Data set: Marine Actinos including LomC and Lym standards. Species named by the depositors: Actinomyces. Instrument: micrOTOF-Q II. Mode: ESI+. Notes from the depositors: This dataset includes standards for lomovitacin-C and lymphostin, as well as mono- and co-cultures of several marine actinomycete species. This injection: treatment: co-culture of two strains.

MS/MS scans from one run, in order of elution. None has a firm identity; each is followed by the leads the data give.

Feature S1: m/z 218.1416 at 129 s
Large:
150.078 [C6H8N5+ (loss of C5H8)]
Medium:
108.057 [C5H6N3+], 123.067 [C5H7N4+ (loss of C6H9N)], 133.052 [C6H5N4+ (loss of C5H11N)], 151.071, 162.078 [C7H8N5+ (loss of C4H8)]
Small:
106.041, 130.068, 135.066, 157.082
Result: Likely formula C11H15N5 ([M+H]+, ion C11H16N5+). A better scan would help confirm this.
Structure candidates for C11H15N5 [M+H]+, most likely first: CC(C)=CCNc1ncnc2c1cnn2C (0.24); 9-methyl-N-(3-methylbut-2-enyl)purin-6-amine, CC(C)=CCNc1ncnc2c1ncn2C (0.20); 7-methyl-N-(3-methylbut-2-enyl)purin-6-amine, CC(C)=CCNc1ncnc2ncn(C)c12 (0.04); something else (0.52)

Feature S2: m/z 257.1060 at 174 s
Large:
198.068, 216.079 [C11H10N3O2+ (loss of C2H3N)], 257.107 [C13H13N4O2+ (precursor)]
Medium:
130.065 [C9H8N+], 170.074, 172.088 [C10H10N3+ (loss of C3H3NO2)], 199.063 [C10H7N4O+ (loss of C3H6O)], 214.092, 217.078, 225.080 [C12H9N4O+ (loss of CH4O)], 239.096
Small:
103.055 [C8H7+], 145.080, 182.069 [C11H8N3+ (loss of C2H5NO2)], 209.074, 227.085, 240.094, 253.115
Result: Best ion formula, uncertain: C13H13N4O2+.

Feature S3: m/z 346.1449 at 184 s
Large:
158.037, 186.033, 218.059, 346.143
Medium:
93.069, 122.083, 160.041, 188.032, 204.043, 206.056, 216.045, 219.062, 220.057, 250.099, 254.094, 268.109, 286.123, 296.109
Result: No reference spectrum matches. Tentative formulas, best first: C14H24N3O5S+ (score 0.09, explains 96%). Neutral losses: C2H4O2 to 286.123.

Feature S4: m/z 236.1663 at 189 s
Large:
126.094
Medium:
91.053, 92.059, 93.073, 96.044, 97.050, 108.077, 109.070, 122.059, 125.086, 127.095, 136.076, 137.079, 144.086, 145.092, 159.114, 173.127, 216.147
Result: Best ion formula, uncertain: C14H22NO2+. Much of the strong signal is not assigned to this ion.

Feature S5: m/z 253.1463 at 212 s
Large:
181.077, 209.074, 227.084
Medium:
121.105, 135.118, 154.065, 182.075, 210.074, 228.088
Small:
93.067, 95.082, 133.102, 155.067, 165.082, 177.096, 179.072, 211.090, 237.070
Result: Best ion formula, uncertain: C14H21O4+. A better scan would help confirm this. Much of the strong signal is not assigned to this ion.

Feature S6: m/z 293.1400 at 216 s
Large:
165.090 [C10H13O2+], 177.092 [C11H13O2+]
Medium:
91.053 [C7H7+], 163.076 [C10H11O2+], 166.097, 178.089, 195.097, 207.096, 208.113, 209.107, 223.143, 253.091, 259.133, 293.138 [C16H21O5+ (precursor)]
Small:
96.049, 179.011, 239.124, 253.142
Result: Best ion formula, uncertain: C16H21O5+.
Structure candidates for C16H20O5 [M+H]+, most likely first: CCC(=O)Oc1c(C)c(C)c2c(c1C)CC(CC(=O)O)O2 (0.08); CC(=O)Oc1c(C)c(C)c2c(c1C)CCC(C)(C(=O)O)O2 (0.03); something else (0.89)

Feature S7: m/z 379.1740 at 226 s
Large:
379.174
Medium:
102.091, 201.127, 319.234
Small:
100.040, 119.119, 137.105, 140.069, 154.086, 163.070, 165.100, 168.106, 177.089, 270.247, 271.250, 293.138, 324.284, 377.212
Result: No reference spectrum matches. No confident formula. Small ions: 119.119 C5H15N2O+, 100.040 C4H6NO2+.

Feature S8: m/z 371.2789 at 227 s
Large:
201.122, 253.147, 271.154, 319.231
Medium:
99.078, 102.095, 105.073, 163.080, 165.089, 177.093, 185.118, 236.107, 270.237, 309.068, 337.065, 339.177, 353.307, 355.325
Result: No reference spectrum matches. No confident formula.
